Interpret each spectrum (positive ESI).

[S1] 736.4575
strong (>30%): 165.0921 [C10H13O2+] 179.0503 308.0913
medium (5-30%): 162.0230 [C5H8NO3S+] 233.0611 309.0922 310.0873 734.4462 734.9496
weak (<5%): 76.0243 111.1185 116.0168 130.0518 133.0860 166.0945 180.0485 181.0455 234.0541 291.0619 313.2740 733.4663
What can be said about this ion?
C39H66N3O8S+; most likely C39H65N3O8S as [M+H]+. No structure assigned. RT = 8.0 min

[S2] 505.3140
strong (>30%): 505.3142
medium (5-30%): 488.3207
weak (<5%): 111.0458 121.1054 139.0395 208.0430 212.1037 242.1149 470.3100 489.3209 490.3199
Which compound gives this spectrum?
Best ion formula, uncertain: C27H46NaO7+. This ion alone may not settle the call. RT = 7.5 min

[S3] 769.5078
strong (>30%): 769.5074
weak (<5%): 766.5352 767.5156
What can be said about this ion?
The ion is C40H74NaO12+. This ion alone may not settle the call. RT = 7.7 min

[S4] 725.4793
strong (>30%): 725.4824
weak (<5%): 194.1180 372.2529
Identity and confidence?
Best ion formula, uncertain: C38H70NaO11+. This ion alone may not settle the call. RT = 7.7 min

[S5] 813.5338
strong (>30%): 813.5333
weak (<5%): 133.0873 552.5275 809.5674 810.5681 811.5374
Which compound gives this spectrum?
Best ion formula, uncertain: C42H78NaO13+. This ion alone may not settle the call. RT = 7.7 min

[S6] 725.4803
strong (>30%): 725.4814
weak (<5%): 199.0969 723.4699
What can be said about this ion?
Best ion formula, uncertain: C38H70NaO11+. This ion alone may not settle the call. RT = 7.6 min

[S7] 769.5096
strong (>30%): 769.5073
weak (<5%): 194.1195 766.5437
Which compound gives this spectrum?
Best ion formula, uncertain: C40H74NaO12+. This ion alone may not settle the call. RT = 7.7 min

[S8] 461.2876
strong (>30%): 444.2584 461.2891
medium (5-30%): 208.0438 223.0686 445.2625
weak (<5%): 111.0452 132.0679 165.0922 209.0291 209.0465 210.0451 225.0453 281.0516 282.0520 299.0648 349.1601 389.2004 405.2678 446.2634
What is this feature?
Reads as siloxane background ion. A better scan would help confirm this. RT = 7.6 min

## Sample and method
Sample origin: Homo sapiens
Mass spectrometer: maXis
Preparation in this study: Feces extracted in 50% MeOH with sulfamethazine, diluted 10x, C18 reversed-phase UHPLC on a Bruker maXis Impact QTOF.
Material: feces
Method: C18 RP-UHPLC, Bruker maXis Impact
Clinical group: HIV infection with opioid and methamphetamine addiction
Extract: 50% methanol
Treatment: with buffer
Dataset: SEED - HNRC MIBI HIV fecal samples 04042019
Tags: CMI, SEED, HIV, fecal, Human
